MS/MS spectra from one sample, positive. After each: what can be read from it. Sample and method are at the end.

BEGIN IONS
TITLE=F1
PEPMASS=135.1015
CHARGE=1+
59.0499 999 C3H7O+ (C3H8O2 lost)
59.9206 46
91.0546 67
91.8859 67
93.9100 52
95.0606 62
108.0808 60
110.1227 53
118.0655 67
END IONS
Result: Tentative composition C6H15O3+. This spectrum alone may not be enough to confirm it. Observed at 365 s.

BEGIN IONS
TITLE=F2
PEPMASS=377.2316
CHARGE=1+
57.0706 106 C4H9+
71.0861 141 C5H11+
80.9484 55
85.0652 999 C5H9O+
85.1016 74 C6H13+
86.0686 77
89.0602 48
90.9770 284
106.9508 35
113.0963 106 C7H13O+
123.0803 48 C8H11O+
133.0859 34
143.1065 119 C8H15O2+
149.0233 76 C8H5O3+
END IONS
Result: Ion C22H33O5+, likely [M+H]+ of C22H32O5; structure open. Observed at 368 s.

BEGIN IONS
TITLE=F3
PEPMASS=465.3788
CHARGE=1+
87.0446 78 C4H7O2+
89.0601 999
90.9770 158
92.0224 52
95.0858 51 C7H11+
124.1135 50
133.0858 625
150.9959 59
172.8760 58
180.8445 67
217.1069 64 C10H17O5+
224.2760 65
239.1484 636 C10H23O6+
439.4166 69
END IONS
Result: Ion C25H53O7+, likely [M+H]+ of C25H52O7; structure open. Likely class: Organooxygen compounds. This scan alone may not settle the call. Observed at 373 s.
Chance of each structure for C25H52O7 [M+H]+: CCCCCCCCCCCCCOCCOCCOCCOCCOCCOCCO, p=16%; CCCCCCCCCCCC(C)OCCOCCOCCOCCOCCOCCO (in silico), p=8%; none of these, p=76%

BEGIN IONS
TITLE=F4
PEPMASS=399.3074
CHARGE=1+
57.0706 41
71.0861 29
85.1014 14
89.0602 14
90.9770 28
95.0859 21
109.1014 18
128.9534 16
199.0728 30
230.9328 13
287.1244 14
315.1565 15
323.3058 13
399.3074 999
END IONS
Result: The ion is C21H44NaO5+. This ion alone may not settle the call. Observed at 375 s.

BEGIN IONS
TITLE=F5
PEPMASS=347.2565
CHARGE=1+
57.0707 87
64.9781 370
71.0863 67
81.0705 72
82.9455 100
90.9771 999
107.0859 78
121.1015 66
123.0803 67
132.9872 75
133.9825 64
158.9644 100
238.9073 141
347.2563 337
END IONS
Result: By mass alone: 123.0803 C8H11O+, 121.1015 C9H13+, 107.0859 C8H11+, 81.0705 C6H9+. Observed at 382 s.

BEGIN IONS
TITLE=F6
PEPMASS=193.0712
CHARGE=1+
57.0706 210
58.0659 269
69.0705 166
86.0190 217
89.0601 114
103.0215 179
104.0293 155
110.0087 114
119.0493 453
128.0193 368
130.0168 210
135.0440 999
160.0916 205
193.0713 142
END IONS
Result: By mass alone: 89.0601 C4H9O2+. Observed at 383 s.

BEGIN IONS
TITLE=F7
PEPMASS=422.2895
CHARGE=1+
57.0706 161 C4H9+
59.0499 202 C3H7O+
71.0861 266 C5H11+
87.0445 606 C4H7O2+
89.0601 275
90.9770 229
103.0392 455 C4H7O3+
109.1014 465 C8H13+
113.0963 183 C7H13O+
127.1118 999 C8H15O+
149.0232 615 C8H5O3+
163.0963 876 C7H15O4+
191.0911 299 C8H15O5+
209.1017 620
END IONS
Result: Tentative composition C24H40NO5+. This scan alone may not settle the call. Observed at 389 s.

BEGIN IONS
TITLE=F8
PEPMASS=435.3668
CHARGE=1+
57.0707 47 C4H9+
80.9484 67
82.9456 73
87.0446 49 C4H7O2+
89.0601 999
90.9771 278
127.1118 54 C8H15O+
133.0858 576
134.0894 53
151.0967 59 C6H15O4+
177.1121 74
195.1224 514 C8H19O5+
220.9344 54
239.1483 239 C10H23O6+
END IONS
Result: [M+H]+ of C24H50O6; a weak lead is CCCCCCCCCCCCCCOCCOCCOCCOCCOCCO or something close to it. Likely class: Organooxygen compounds. Observed at 393 s.
Chance of each structure for C24H50O6 [M+H]+: CCCCCCCCCCCCCCOCCOCCOCCOCCOCCO, p=50%; CCCCCCCCCCCCC(C)OCCOCCOCCOCCOCCO (in silico), p=3%; none of these, p=47%

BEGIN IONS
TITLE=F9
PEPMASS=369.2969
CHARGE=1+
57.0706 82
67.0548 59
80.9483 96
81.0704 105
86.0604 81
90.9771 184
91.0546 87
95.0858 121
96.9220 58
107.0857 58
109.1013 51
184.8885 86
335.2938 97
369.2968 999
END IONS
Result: Tentative composition C20H42NaO4+. This ion alone may not settle the call. Observed at 396 s.

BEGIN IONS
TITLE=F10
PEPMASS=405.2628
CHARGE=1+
57.0706 136 C4H9+
69.0705 49 C5H9+
71.0861 199 C5H11+
90.9770 31
109.1013 36
149.0232 999 C8H5O3+
150.0264 40
167.0337 66 C8H7O4+
END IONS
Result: Ion C24H37O5+, likely [M+H]+ of C24H36O5; structure open. Likely class: Benzene and substituted derivatives. Observed at 401 s.

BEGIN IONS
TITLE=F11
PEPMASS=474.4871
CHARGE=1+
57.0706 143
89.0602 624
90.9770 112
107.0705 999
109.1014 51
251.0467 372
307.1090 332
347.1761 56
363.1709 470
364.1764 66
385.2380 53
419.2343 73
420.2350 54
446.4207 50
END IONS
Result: By mass alone: 109.1014 C8H13+, 107.0705 C4H11O3+, 89.0602 C4H9O2+, 57.0706 C4H9+. Observed at 415 s.

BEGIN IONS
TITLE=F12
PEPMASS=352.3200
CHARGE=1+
57.0706 387 C4H9+
67.0549 475 C5H7+
69.0705 559 C5H9+
80.9483 524
81.0704 947 C6H9+
83.0859 547 C6H11+
90.9770 427
95.0859 999 C7H11+
97.1015 524 C7H13+
109.1013 847 C8H13+
121.1012 254 C9H13+
123.1168 514 C9H15+
135.1167 283 C10H15+
335.2937 552
END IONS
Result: Ion C22H42NO2+, likely [M+NH4]+ of C22H38O2; structure open. Observed at 418 s.

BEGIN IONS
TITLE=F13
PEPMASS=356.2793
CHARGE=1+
69.0706 163 C5H9+
83.0861 165 C6H11+
90.9771 142
95.0859 168 C7H11+
97.1013 122 C7H13+
149.1325 108 C11H17+
161.0959 831 C11H13O+
162.0992 116
168.9193 246
176.1194 223 C12H16O+•
177.0909 276 C11H13O2+
249.1846 999
250.1880 178
338.3406 135
END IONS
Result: Tentative composition C20H38NO4+. Observed at 425 s.

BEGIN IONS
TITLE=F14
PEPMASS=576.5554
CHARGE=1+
87.0445 48 C4H7O2+
89.0601 792
90.0634 55
90.9771 78
107.0706 73 C4H11O3+
133.0858 455
151.0965 90 C6H15O4+
177.1119 92
195.1225 999 C8H19O5+
196.1258 76
269.9315 40
289.2897 39
342.9441 39
407.1907 39
END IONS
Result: Ion C34H74NO5+, likely [M+NH4]+ of C34H70O5; structure open. Observed at 427 s.
Chance of each structure for C34H70O5 [M+NH4]+: CCCCCCCCCCCCCCCCCCCCCCCCCCOCCOCCOCCOCCO (in silico), p=17%; CCCCCCCCCCCCCOCCOCCOCCOCCOCCCCCCCCCCCCC, p=7%; none of these, p=76%

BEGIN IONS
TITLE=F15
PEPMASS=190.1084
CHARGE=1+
108.9044 999
109.0762 365 C6H9N2+ (C3H3N3 lost)
110.0715 347 C5H8N3+ (C4H4N2 lost)
119.0492 631
121.9662 335
122.0715 304 C6H8N3+ (C3H4N2 lost)
148.0869 369 C8H10N3+ (CH2N2 lost)
149.0821 848 C7H9N4+ (C2H3N lost)
149.9305 696
150.0900 292 C7H10N4+•
150.1025 358 C8H12N3+ (CN2 lost)
151.0978 328 C7H11N4+ (C2HN lost)
173.0819 301 C9H9N4+ (NH3 lost)
190.1084 826 precursor
END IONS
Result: The ion is C9H12N5+. Observed at 434 s.

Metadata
MS platform: Q Exactive
Run type: blank
Data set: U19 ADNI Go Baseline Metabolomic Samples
Keywords: plasma
